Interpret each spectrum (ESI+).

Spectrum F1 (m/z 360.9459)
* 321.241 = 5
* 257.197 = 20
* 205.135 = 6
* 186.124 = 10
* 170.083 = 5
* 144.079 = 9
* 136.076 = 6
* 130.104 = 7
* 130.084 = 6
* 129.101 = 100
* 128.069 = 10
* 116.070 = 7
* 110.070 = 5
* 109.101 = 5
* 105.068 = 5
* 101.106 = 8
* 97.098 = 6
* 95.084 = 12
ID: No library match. No formula scored well. Fragments with one fitting formula: 116.070 C5H10NO2+, 101.106 C5H13N2+. Elutes at 6.3 min.

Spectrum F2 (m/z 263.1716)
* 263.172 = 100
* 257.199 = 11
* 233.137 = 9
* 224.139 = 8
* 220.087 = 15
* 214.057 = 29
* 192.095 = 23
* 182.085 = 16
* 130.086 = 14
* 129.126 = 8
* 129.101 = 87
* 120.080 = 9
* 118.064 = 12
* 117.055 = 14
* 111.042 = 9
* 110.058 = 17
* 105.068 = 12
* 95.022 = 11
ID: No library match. No formula scored well. Elutes at 6.3 min.

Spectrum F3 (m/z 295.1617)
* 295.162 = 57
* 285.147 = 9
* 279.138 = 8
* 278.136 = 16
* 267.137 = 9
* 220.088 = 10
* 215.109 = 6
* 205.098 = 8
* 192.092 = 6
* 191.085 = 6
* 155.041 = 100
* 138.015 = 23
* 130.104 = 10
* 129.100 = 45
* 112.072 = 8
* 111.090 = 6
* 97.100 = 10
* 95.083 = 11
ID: Likely formula C13H24N2O4 ([M+Na]+, ion C13H24N2NaO4+). Likely class: Carboxylic acids and derivatives. A better scan would help confirm this. Elutes at 6.5 min.
Annotated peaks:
- m/z 97.100 C7H13+
- m/z 112.072 C4H11NNaO+
- m/z 129.100 C6H13N2O+
- m/z 138.015 C4H5NNaO3+
- m/z 155.041 C4H8N2NaO3+
- m/z 278.136 C13H21NNaO4+ (NH3 lost)
- m/z 295.162 C13H24N2NaO4+ (precursor)
Candidates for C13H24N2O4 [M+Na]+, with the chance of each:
- CC(C)CCCCCC(=O)NC(CC(N)=O)C(=O)O (in silico) 9%
- Asn-C9:0, CCCCCCCCC(=O)NC(CC(N)=O)C(=O)O (in silico) 4%
- not listed 87%

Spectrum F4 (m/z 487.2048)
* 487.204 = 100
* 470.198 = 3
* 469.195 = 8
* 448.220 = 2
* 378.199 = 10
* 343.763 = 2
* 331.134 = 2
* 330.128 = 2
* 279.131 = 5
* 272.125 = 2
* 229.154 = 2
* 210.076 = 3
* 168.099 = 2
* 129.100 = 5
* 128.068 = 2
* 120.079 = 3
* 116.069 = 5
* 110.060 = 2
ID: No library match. Formula candidates: C25H31N2O8+ (score 0.48, explains 89%). Precursor loses H2O to 469.195. Fragments with one fitting formula: 116.069 C5H10NO2+. Elutes at 6.7 min.

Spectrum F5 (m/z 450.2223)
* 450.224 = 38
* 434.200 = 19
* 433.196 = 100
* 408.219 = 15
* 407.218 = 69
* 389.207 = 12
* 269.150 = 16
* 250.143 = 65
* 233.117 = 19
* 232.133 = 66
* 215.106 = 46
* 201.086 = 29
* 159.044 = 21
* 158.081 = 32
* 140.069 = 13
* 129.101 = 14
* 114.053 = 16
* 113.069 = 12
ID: Best ion formula, uncertain: C22H32N3O7+. Elutes at 6.7 min.
Annotated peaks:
- m/z 113.069 C5H9N2O+
- m/z 114.053 C5H8NO2+
- m/z 129.101 C6H13N2O+
- m/z 140.069 C7H10NO2+
- m/z 159.044 C10H7O2+
- m/z 201.086 C8H13N2O4+
- m/z 215.106 C14H15O2+
- m/z 232.133 C14H18NO2+
- m/z 250.143 C14H20NO3+
- m/z 269.150 C18H21O2+
- m/z 389.207 C21H29N2O5+ (CH3NO2 lost)
- m/z 407.218 C21H31N2O6+ (HNCO lost)
- m/z 433.196 C22H29N2O7+ (NH3 lost)
Candidates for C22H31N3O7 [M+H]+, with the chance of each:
- Hetiamacin C, CC(C)CC(NC(=O)C(O)C(O)C1CC(=O)NC(C)N1)C1Cc2cccc(O)c2C(=O)O1 10%
- CC(C)CC(NC(=O)C(O)C(O)C1CCCN1C(N)=O)C1Cc2cccc(O)c2C(=O)O1 (in silico) 3%
- not listed 87%

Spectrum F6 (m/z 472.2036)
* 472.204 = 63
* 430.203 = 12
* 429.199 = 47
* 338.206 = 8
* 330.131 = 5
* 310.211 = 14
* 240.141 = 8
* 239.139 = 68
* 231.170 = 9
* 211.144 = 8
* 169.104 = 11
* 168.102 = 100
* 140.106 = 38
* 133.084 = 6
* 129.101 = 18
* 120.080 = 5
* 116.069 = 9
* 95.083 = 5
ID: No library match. No formula scored well. Precursor loses HNCO to 429.199. Fragments with one fitting formula: 120.080 C8H10N+, 116.069 C5H10NO2+. Elutes at 6.7 min.

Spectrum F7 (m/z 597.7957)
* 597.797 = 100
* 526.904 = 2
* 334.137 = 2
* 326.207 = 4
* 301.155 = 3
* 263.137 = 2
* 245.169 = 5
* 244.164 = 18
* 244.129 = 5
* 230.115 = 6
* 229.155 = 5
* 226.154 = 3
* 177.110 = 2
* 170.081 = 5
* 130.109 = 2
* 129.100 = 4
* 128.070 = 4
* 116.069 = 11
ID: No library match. No formula scored well. Fragments with one fitting formula: 116.069 C5H10NO2+. Elutes at 6.7 min.

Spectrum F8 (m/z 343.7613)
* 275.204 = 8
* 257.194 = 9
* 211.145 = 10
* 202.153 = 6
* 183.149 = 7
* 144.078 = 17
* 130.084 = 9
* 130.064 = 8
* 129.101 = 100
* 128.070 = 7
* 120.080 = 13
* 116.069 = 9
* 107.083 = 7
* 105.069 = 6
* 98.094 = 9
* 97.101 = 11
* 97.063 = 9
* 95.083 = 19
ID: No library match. No formula scored well. Fragments with one fitting formula: 130.064 C9H8N+, 116.069 C5H10NO2+, 98.094 C6H12N+, 97.101 C7H13+. Elutes at 6.7 min.

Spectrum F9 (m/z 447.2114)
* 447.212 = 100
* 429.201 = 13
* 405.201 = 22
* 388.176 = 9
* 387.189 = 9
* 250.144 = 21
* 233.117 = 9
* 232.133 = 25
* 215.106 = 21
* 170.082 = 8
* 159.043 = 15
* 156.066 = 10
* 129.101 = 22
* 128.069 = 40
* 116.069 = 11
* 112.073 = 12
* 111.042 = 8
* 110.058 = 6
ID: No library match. Formula candidates: C23H31N2O7+ (score 0.42, explains 97%). Precursor loses H2O to 429.201, C2H2O to 405.201, C2H4O2 to 387.189. Fragments with one fitting formula: 116.069 C5H10NO2+. Elutes at 6.8 min.

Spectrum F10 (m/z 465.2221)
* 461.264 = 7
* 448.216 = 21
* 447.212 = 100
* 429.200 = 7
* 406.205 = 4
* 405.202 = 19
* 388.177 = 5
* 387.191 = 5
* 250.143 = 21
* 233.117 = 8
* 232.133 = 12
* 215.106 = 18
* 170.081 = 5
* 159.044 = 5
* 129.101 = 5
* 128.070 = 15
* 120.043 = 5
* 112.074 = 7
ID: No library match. Formula candidates: C23H33N2O8+ (score 0.32, explains 90%). Precursor loses H2O to 447.212, C2H4O2 to 405.202. Elutes at 6.8 min.

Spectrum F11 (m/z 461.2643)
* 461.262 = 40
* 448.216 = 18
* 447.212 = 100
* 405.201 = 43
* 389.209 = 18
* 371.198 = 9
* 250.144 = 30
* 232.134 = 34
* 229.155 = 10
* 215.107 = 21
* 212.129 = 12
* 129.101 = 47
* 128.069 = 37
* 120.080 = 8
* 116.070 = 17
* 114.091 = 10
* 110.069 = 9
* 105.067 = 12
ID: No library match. No formula scored well. Precursor loses C4H8 to 405.201. Fragments with one fitting formula: 116.070 C5H10NO2+. Elutes at 6.8 min.

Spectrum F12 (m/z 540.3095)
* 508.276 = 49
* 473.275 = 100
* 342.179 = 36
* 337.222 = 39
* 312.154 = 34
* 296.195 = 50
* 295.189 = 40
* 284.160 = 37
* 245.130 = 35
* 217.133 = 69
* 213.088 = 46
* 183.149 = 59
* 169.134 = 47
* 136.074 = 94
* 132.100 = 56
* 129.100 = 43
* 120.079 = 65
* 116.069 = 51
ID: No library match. No formula scored well. Fragments with one fitting formula: 116.069 C5H10NO2+. Elutes at 6.9 min.

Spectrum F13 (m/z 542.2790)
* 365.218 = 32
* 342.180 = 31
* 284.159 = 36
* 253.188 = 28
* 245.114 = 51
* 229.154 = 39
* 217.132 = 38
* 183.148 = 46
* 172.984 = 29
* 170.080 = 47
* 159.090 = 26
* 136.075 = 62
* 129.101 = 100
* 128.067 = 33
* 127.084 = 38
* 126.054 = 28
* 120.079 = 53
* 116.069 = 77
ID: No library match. No formula scored well. Fragments with one fitting formula: 116.069 C5H10NO2+. Elutes at 6.9 min.

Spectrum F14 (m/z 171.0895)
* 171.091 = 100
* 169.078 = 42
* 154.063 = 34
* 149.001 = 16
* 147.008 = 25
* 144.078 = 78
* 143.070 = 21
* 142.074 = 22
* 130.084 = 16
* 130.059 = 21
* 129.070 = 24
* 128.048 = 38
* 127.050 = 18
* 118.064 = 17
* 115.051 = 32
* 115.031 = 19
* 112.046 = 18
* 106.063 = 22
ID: Best ion formula, uncertain: C11H11N2+. Another ion of the same compound would help confirm this. Some main peaks are unassigned, so the spectrum may be mixed. Elutes at 7.0 min.

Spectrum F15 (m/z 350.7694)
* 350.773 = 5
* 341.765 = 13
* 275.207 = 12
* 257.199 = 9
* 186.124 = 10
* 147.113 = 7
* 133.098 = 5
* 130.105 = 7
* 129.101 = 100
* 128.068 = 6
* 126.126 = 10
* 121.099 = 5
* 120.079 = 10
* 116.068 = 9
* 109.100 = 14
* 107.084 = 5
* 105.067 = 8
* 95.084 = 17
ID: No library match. No formula scored well. Fragments with one fitting formula: 126.126 C8H16N+, 116.068 C5H10NO2+. Elutes at 7.0 min.

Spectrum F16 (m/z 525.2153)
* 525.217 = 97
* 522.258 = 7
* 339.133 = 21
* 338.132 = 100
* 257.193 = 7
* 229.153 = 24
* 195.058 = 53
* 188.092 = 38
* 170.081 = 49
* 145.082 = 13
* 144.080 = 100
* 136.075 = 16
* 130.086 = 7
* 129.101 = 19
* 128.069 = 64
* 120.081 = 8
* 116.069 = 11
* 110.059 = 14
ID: Likely formula C27H32N4O5S ([M+H]+, ion C27H33N4O5S+). Elutes at 7.1 min.
Annotated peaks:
- m/z 110.059 C6H8NO+
- m/z 116.069 C5H10NO2+
- m/z 120.081 C8H10N+
- m/z 128.069 C6H10NO2+
- m/z 129.101 C6H13N2O+
- m/z 130.086 C6H12NO2+
- m/z 136.075 C8H10NO+
- m/z 144.080 C10H10N+
- m/z 188.092 C8H14NO4+
- m/z 195.058 C9H11N2OS+
- m/z 229.153 C11H21N2O3+
- m/z 338.132 C19H20N3OS+
- m/z 525.217 C27H33N4O5S+ (precursor)

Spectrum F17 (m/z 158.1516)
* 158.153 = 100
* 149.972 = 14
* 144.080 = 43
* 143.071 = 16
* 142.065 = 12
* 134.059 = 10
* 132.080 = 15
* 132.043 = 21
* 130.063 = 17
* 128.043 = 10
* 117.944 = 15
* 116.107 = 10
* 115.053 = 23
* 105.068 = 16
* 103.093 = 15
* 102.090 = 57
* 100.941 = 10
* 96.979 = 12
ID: Best ion formula, uncertain: C9H20NO+. Possibly formed in the source. Some main peaks are unassigned, so the spectrum may be mixed. Elutes at 7.2 min.

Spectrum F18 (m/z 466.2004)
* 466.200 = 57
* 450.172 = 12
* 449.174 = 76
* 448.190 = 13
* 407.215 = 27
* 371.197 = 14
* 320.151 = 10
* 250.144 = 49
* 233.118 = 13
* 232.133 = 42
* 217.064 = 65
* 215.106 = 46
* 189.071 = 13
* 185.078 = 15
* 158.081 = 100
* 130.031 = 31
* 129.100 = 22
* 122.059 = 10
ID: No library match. Formula candidates: C22H32N3O6S+ (score 0.40, explains 97%); C19H36N3O6S2+ (score 0.28, explains 100%); C27H32NO4S+ (score 0.25, explains 95%). Precursor loses NH3 to 449.174, H2O to 448.190. Elutes at 7.2 min.

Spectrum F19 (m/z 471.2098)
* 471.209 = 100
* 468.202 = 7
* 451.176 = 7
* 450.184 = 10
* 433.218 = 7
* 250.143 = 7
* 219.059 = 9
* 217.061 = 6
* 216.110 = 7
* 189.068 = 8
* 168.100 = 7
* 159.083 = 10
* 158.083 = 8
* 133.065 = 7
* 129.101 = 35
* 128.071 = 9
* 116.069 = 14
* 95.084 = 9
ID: Likely formula C23H32N2O7 ([M+Na]+, ion C23H32N2NaO7+). Another ion of the same compound would help confirm this. Elutes at 7.2 min.
Annotated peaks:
- m/z 116.069 C5H10NO2+
- m/z 129.101 C6H13N2O+
- m/z 133.065 C9H9O+
- m/z 168.100 C9H14NO2+
- m/z 189.068 C15H9+
- m/z 250.143 C14H20NO3+
- m/z 471.209 C23H32N2NaO7+ (precursor)

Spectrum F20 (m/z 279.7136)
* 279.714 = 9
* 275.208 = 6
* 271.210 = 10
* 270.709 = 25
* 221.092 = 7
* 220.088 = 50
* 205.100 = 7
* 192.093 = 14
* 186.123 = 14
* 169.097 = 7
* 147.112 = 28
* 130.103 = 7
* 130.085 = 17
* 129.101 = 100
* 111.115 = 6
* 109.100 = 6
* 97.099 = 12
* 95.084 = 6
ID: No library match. No formula scored well. Elutes at 7.2 min.

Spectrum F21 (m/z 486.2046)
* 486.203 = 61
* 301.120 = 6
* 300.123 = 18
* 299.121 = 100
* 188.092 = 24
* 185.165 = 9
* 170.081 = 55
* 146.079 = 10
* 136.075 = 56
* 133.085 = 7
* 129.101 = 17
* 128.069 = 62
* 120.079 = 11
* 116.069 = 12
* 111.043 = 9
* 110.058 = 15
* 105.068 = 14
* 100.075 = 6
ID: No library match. No formula scored well. Fragments with one fitting formula: 146.079 C6H12NO3+, 116.069 C5H10NO2+. Elutes at 7.3 min.

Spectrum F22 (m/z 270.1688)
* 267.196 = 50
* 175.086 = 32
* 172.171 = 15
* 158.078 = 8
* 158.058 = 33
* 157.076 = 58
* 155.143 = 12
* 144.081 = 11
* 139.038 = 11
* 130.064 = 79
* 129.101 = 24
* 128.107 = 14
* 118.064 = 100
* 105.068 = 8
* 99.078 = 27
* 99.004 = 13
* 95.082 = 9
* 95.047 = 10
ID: Best ion formula, uncertain: C14H24NO4+. Another ion of the same compound would help confirm this. Elutes at 7.3 min.
Annotated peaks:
- m/z 95.047 C6H7O+
- m/z 99.078 C6H11O+
- m/z 105.068 C8H9+
- m/z 118.064 C8H8N+
- m/z 128.107 C7H14NO+
- m/z 130.064 C9H8N+
- m/z 139.038 C7H7O3+
- m/z 144.081 C10H10N+
- m/z 155.143 C10H19O+

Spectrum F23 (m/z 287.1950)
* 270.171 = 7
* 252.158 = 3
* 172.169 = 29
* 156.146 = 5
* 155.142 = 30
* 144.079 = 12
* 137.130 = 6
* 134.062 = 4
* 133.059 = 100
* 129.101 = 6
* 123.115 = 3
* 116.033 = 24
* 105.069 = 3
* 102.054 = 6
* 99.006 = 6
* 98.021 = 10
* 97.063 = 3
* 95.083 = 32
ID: Best ion formula, uncertain: C14H27N2O4+. A better scan would help confirm this. Elutes at 7.3 min.
Annotated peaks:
- m/z 95.083 C7H11+
- m/z 99.006 C4H3O3+
- m/z 102.054 C4H8NO2+
- m/z 116.033 C4H6NO3+
- m/z 129.101 C6H13N2O+
- m/z 133.059 C4H9N2O3+
- m/z 137.130 C10H17+
- m/z 144.079 C10H10N+
- m/z 155.142 C10H19O+
- m/z 172.169 C10H22NO+

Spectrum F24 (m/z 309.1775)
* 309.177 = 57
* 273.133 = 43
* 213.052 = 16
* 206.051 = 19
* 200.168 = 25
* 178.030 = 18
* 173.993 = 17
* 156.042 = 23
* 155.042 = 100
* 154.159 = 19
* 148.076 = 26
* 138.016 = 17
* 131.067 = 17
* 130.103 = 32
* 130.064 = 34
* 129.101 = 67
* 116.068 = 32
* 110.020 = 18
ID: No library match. No formula scored well. Fragments with one fitting formula: 154.159 C10H20N+, 116.068 C5H10NO2+. Elutes at 7.3 min.

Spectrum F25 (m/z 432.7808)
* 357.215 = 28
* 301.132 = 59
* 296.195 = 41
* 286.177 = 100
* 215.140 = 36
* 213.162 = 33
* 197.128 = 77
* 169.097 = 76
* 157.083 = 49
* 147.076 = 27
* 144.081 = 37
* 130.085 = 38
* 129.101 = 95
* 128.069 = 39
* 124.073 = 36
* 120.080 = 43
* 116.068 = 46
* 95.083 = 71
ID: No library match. No formula scored well. Fragments with one fitting formula: 116.068 C5H10NO2+. Elutes at 7.3 min.

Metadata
Organism: Xenorhabdus
MS platform: impact
Preparation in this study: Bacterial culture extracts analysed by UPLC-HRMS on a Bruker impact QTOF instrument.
Title: Xenorhabdus Photorhabdus GoetheUni
Tags: Xenorhabdus, Photorhabus
Accession: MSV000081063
